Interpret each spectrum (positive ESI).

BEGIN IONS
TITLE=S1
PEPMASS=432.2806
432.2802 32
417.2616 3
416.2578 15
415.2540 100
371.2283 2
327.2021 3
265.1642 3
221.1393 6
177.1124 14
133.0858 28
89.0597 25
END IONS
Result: Likely Nonaethylene glycol, OCCOCCOCCOCCOCCOCCOCCOCCOCCO (C18H38O10, [M+NH4]+). Class: Organooxygen compounds. Confidence 0.87. RT 142 s.
Fragment ions: m/z 432.2802 C18H42NO10+ precursor; m/z 415.2540 C18H39O10+ loss of NH3; m/z 177.1124 C8H17O4+ from *CCOCCOCCOCCO; m/z 133.0858 C6H13O3+ from *CCOCCOCCO; m/z 89.0597 C4H9O2+ from *CCOCCO
Ranked candidates for C18H38O10 [M+NH4]+: Nonaethylene glycol, OCCOCCOCCOCCOCCOCCOCCOCCOCCO 87%; other 13%

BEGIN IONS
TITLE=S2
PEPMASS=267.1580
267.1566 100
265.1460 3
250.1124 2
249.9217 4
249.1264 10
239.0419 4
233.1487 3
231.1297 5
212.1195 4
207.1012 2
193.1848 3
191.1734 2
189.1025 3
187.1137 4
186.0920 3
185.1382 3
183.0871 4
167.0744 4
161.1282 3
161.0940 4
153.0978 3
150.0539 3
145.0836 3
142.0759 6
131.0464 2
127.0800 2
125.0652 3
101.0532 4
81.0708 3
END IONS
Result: Best ion formula, uncertain: C13H24NaO4+. A better scan would help confirm this. RT 147 s.

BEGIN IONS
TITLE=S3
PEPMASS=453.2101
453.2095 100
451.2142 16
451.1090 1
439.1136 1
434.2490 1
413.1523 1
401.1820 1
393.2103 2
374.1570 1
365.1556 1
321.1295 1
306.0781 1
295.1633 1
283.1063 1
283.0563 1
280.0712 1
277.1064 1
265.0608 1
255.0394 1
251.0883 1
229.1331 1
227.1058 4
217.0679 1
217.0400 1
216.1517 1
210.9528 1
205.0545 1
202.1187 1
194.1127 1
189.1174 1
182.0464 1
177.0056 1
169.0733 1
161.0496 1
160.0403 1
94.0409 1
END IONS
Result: Best ion formula, uncertain: C18H38KO10+. Another ion of the same compound would help confirm this. RT 143 s.

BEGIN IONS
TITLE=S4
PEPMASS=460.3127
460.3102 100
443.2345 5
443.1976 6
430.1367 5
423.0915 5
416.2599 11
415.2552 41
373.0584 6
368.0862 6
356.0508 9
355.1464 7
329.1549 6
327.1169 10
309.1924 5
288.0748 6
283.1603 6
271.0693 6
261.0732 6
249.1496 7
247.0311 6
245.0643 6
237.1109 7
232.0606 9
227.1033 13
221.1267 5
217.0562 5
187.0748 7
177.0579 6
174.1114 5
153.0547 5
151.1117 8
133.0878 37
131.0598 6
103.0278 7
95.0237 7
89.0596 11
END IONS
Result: Precursor loses C2H7N to 415.2552. Small ions: 153.0547 C8H9O3+, 151.1117 C10H15O+, 131.0598 C8H7N2+, 95.0237 C4H3N2O+, 89.0596 C4H9O2+. Often a marker: 89.0596 (polyethylene glycol unit); isomers are possible. RT 144 s.

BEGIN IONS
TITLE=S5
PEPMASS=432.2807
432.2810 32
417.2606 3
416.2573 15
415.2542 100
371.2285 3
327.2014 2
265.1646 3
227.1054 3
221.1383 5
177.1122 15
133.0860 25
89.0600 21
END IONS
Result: Likely Nonaethylene glycol, OCCOCCOCCOCCOCCOCCOCCOCCOCCO (C18H38O10, [M+NH4]+). Class: Organooxygen compounds. Confidence 0.87. RT 143 s.
Fragment ions: m/z 432.2810 C18H42NO10+ precursor; m/z 415.2542 C18H39O10+ loss of NH3; m/z 221.1383 C10H21O5+ from *CCOCCOCCOCCOCCO; m/z 177.1122 C8H17O4+ from *CCOCCOCCOCCO; m/z 133.0860 C6H13O3+ from *CCOCCOCCO; m/z 89.0600 C4H9O2+ from *CCOCCO
Ranked candidates for C18H38O10 [M+NH4]+: Nonaethylene glycol, OCCOCCOCCOCCOCCOCCOCCOCCOCCO 87%; other 13%

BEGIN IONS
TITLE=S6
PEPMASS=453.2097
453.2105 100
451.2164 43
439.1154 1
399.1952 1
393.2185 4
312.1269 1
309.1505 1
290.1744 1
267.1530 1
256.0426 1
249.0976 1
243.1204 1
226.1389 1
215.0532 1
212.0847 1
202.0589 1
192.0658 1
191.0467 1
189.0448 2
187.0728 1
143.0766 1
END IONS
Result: Best ion formula, uncertain: C18H38KO10+. Another ion of the same compound would help confirm this. RT 144 s.

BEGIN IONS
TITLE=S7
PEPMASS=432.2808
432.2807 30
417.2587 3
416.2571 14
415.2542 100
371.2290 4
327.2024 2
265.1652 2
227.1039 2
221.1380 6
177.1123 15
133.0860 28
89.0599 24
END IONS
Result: Likely Nonaethylene glycol, OCCOCCOCCOCCOCCOCCOCCOCCOCCO (C18H38O10, [M+NH4]+). Class: Organooxygen compounds. Confidence 0.87. RT 143 s.
Fragment ions: m/z 432.2807 C18H42NO10+ precursor; m/z 415.2542 C18H39O10+ loss of NH3; m/z 221.1380 C10H21O5+ from *CCOCCOCCOCCOCCO; m/z 177.1123 C8H17O4+ from *CCOCCOCCOCCO; m/z 133.0860 C6H13O3+ from *CCOCCOCCO; m/z 89.0599 C4H9O2+ from *CCOCCO
Ranked candidates for C18H38O10 [M+NH4]+: Nonaethylene glycol, OCCOCCOCCOCCOCCOCCOCCOCCOCCO 87%; other 13%

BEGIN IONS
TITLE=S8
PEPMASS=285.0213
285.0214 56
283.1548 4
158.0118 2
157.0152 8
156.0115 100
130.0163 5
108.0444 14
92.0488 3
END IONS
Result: Likely Sulfachloropyridazine, Nc1ccc(S(=O)(=O)Nc2ccc(Cl)nn2)cc1 (C10H9ClN4O2S, [M+H]+). Class: Benzene and substituted derivatives. Confidence 0.90. RT 145 s.
Fragment ions: m/z 285.0214 C10H10ClN4O2S+ precursor; m/z 156.0115 C6H6NO2S+ from *S(=O)(=O)c1ccc(N)cc1; m/z 130.0163 C4H5ClN3+ from *Nc1ccc(Cl)nn1; m/z 108.0444 C6H6NO+
Ranked candidates for C10H9ClN4O2S [M+H]+: Sulfachloropyridazine, Nc1ccc(S(=O)(=O)Nc2ccc(Cl)nn2)cc1 90%; Sulfaclozine, Nc1ccc(S(=O)(=O)Nc2cncc(Cl)n2)cc1 4%; other 6%
